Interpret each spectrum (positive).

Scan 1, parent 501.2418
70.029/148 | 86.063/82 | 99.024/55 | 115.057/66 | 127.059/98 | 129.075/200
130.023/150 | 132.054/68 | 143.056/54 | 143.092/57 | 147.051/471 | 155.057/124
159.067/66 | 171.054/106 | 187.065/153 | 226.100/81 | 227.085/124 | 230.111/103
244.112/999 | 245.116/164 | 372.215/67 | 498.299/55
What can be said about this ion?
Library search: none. No confident formula. Fragments with one fitting formula: 143.092 C5H11N4O+, 70.029 C3H4NO+. RT = 146 s

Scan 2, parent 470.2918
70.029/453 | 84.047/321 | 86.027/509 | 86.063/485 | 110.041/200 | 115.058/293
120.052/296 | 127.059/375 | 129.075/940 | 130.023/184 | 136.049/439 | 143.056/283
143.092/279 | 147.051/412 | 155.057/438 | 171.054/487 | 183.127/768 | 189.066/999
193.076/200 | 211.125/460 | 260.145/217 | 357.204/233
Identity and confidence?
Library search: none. No confident formula. Fragments with one fitting formula: 70.029 C3H4NO+. RT = 147 s

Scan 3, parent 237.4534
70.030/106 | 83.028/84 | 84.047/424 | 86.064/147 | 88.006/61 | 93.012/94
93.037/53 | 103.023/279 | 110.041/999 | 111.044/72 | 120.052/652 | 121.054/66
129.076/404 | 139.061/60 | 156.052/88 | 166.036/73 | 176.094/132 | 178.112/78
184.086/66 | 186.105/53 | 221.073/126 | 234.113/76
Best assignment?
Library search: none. No confident formula. RT = 150 s

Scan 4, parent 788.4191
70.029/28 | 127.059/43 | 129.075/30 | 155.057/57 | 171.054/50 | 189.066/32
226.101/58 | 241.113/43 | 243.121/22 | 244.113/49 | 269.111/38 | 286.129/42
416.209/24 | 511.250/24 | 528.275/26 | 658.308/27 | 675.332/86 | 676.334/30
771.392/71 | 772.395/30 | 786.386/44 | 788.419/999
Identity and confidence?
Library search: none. No confident formula. Losses from the precursor: NH3 to 771.392. Fragments with one fitting formula: 70.029 C3H4NO+. RT = 156 s

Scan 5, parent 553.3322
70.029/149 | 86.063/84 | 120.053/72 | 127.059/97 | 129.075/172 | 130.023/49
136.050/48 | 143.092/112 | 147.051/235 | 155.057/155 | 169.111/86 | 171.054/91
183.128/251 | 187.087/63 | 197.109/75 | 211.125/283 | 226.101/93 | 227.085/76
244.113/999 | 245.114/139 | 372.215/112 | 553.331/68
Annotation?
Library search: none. No confident formula. Fragments with one fitting formula: 143.092 C5H11N4O+, 70.029 C3H4NO+. RT = 157 s

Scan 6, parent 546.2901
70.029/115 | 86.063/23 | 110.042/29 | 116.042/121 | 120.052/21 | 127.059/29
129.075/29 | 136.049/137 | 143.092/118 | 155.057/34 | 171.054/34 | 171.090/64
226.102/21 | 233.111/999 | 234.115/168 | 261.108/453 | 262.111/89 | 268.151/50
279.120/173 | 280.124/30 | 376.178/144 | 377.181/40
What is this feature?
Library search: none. No confident formula. Fragments with one fitting formula: 143.092 C5H11N4O+, 70.029 C3H4NO+. RT = 159 s

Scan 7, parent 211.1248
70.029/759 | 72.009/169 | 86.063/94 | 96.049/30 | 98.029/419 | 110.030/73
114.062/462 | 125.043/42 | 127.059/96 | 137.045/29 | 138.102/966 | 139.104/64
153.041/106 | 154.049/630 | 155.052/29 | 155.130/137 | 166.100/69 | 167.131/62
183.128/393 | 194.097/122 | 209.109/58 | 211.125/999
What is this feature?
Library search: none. No confident formula. Losses from the precursor: NH3 to 194.097. RT = 163 s

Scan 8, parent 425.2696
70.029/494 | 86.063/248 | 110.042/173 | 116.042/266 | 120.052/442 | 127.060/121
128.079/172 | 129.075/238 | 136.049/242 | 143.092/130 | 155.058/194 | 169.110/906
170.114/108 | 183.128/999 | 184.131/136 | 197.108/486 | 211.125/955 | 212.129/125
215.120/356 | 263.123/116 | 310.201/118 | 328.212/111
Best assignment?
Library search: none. No confident formula. Fragments with one fitting formula: 143.092 C5H11N4O+, 70.029 C3H4NO+. RT = 168 s

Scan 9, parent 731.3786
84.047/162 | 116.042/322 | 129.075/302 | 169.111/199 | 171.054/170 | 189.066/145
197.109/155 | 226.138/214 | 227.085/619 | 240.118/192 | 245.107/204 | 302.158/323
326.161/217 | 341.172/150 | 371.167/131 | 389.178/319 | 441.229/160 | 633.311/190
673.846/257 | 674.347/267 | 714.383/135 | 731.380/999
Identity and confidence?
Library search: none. No confident formula. RT = 175 s

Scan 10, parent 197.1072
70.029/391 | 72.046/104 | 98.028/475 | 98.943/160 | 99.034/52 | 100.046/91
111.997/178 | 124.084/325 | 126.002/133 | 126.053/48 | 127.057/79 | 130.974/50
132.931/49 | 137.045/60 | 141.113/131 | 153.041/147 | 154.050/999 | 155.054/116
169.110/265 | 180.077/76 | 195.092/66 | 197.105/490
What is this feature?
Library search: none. No confident formula. RT = 242 s

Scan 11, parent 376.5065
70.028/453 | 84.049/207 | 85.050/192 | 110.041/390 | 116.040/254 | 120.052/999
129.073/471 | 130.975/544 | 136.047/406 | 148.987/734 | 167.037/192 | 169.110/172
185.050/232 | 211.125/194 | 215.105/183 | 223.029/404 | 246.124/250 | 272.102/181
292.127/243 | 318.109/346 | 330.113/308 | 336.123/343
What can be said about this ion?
Likely inorganic or metal-containing ion. This scan alone may not settle the call. (p = 0.74). RT = 245 s

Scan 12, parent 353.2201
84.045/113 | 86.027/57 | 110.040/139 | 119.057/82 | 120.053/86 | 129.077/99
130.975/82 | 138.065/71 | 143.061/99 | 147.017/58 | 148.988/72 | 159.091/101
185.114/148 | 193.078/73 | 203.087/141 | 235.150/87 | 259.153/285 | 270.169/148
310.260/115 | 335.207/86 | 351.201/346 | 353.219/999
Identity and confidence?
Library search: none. No confident formula. Fragments with one fitting formula: 159.091 C10H11N2+, 143.061 C9H7N2+, 84.045 C4H6NO+. RT = 245 s

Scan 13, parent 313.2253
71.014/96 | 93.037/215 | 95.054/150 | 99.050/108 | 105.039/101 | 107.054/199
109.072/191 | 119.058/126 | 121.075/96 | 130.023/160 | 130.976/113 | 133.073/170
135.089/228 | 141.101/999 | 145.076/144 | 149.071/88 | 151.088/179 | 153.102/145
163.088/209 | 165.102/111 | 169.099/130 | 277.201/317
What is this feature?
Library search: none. No confident formula. Fragments with one fitting formula: 165.102 C9H13N2O+, 153.102 C8H13N2O+, 145.076 C9H9N2+. RT = 246 s

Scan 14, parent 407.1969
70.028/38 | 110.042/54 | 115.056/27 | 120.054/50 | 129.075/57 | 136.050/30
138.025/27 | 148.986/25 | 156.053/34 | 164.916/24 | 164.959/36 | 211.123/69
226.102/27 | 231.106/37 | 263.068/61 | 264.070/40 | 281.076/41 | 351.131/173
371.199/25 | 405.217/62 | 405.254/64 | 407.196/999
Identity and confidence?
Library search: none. No confident formula. Fragments with one fitting formula: 136.050 C6H6N3O+, 70.028 C3H4NO+. RT = 246 s

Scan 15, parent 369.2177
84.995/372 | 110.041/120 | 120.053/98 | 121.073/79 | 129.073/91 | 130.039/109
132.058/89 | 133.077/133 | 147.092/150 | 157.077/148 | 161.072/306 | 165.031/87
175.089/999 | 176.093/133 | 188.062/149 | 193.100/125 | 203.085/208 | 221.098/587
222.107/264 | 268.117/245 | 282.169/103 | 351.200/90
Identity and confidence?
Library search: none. No confident formula. Fragments with one fitting formula: 147.092 C9H11N2+. RT = 256 s

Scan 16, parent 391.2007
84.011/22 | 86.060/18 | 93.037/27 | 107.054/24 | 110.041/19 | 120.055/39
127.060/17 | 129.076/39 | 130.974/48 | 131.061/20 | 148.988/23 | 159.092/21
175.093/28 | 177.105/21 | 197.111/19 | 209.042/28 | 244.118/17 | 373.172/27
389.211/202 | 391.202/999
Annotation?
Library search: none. No confident formula. Fragments with one fitting formula: 131.061 C8H7N2+, 86.060 C4H8NO+. RT = 257 s

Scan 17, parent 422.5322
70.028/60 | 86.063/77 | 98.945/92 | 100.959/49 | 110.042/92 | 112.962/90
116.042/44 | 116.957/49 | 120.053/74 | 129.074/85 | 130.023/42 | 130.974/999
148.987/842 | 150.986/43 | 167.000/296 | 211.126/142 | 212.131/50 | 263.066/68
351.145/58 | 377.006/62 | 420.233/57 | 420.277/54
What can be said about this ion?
Likely inorganic or metal-containing ion. (p = 0.80). RT = 259 s

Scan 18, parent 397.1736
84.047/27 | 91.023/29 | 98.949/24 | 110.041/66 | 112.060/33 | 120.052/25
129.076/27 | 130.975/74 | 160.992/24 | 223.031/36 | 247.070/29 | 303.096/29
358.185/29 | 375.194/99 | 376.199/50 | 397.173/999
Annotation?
Tentative composition C20H26N2NaO5+. This scan alone may not settle the call. RT = 276 s

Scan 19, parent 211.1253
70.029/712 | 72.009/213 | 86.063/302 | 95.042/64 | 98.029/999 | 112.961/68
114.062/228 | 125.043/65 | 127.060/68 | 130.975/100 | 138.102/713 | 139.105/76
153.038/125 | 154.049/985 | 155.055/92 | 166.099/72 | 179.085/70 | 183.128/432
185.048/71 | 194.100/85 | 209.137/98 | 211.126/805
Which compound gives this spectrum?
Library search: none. No confident formula. RT = 282 s

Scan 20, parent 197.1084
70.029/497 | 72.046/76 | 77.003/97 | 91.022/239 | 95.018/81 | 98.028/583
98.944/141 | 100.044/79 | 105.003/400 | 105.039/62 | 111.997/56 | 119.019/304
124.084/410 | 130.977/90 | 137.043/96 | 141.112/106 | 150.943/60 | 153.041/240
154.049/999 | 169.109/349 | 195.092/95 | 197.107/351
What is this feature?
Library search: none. No confident formula. RT = 282 s

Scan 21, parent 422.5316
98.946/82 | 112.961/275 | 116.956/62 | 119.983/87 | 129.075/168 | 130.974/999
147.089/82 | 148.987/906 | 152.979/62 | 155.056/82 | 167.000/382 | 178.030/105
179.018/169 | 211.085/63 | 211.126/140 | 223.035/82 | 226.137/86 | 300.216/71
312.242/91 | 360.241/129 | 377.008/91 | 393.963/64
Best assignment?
Likely inorganic or metal-containing ion. (p = 0.80). RT = 301 s

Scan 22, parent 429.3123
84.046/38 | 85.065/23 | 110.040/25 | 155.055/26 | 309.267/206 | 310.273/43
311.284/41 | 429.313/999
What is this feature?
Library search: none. Ranked ion formulas (unconfirmed): C26H41N2O3+ (score 0.25, explains 53%). Fragments with one fitting formula: 85.065 C5H9O+. RT = 334 s

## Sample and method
Organism: Staphylococcus sp.
MS platform: impact HD
Preparation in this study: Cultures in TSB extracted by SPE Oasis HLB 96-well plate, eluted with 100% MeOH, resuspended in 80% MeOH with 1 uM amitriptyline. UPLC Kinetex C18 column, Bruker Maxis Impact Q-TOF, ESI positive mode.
Extract: SPE HLB, 100% MeOH elution
Medium: TSB
Material: culture extract of skin isolate
Setting: human skin isolate
Project: Human Skin Microbiome Isolates
Tags: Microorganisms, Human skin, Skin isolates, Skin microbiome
